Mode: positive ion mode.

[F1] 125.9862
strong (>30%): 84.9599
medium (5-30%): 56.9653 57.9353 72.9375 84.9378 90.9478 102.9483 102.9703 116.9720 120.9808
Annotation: Likely inorganic or metal-containing ion. tR 723 s.

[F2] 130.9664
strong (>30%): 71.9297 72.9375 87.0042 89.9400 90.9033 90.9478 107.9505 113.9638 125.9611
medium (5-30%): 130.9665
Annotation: Likely inorganic or metal-containing ion. tR 724 s.

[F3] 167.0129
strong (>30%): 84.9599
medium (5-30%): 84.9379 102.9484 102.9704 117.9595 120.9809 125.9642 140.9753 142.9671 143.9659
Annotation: Likely inorganic or metal-containing ion. tR 724 s.

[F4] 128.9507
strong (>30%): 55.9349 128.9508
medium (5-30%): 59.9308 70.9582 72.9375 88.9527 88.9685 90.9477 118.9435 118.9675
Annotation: Likely inorganic or metal-containing ion. tR 724 s.

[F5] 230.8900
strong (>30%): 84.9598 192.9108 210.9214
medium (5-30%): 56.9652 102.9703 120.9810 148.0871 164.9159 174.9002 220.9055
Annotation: Likely inorganic or metal-containing ion. tR 725 s.

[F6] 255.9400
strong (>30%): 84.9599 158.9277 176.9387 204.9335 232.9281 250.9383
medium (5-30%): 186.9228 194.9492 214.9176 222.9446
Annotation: Likely inorganic or metal-containing ion. tR 725 s.

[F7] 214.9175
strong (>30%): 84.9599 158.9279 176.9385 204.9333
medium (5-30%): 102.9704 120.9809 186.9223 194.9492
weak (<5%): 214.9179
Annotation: Likely inorganic or metal-containing ion. tR 726 s.

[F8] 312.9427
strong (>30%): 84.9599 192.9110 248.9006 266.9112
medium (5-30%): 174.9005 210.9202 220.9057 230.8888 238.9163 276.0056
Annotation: Likely inorganic or metal-containing ion. tR 726 s.

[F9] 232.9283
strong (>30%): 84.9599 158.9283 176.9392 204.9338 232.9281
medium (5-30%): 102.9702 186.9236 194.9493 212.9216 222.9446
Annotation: Likely inorganic or metal-containing ion. tR 730 s.

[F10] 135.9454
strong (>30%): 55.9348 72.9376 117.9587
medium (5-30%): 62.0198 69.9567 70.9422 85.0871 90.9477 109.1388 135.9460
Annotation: Likely inorganic or metal-containing ion. tR 730 s.

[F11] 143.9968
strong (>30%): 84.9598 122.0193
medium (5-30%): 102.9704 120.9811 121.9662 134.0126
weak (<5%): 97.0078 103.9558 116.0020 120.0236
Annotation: Likely inorganic or metal-containing ion. A better scan would help confirm this. tR 732 s.

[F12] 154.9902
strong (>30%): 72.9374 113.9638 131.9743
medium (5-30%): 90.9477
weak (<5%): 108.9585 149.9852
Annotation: Likely inorganic or metal-containing ion. tR 735 s.

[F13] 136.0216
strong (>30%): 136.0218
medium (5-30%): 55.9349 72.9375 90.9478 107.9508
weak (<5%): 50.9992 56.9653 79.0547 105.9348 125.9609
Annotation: Likely inorganic or metal-containing ion. tR 737 s.

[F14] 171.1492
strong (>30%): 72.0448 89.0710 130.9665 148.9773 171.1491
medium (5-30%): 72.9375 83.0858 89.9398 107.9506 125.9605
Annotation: Assigned ions: 89.0710 C3H9N2O+, 72.0448 C3H6NO+. Tentative composition C9H19N2O+. Much of the strong signal is not assigned to this ion. tR 738 s.

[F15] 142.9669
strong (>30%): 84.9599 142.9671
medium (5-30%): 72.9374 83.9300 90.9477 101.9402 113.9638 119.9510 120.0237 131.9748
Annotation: Likely inorganic or metal-containing ion. tR 748 s.

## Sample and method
Source: Mus musculus
Acquired on: Q Exactive
Social defeat: SD
Method: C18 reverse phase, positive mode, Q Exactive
Time: day 62
Strain: C57BL/6N
Treatment: vehicle (borate-buffered saline)
Setting: normal light:dark cycle
Material: feces
Latitude and longitude as deposited: 40.10 N, 107.25 W
Study: ONR Primary - Stool
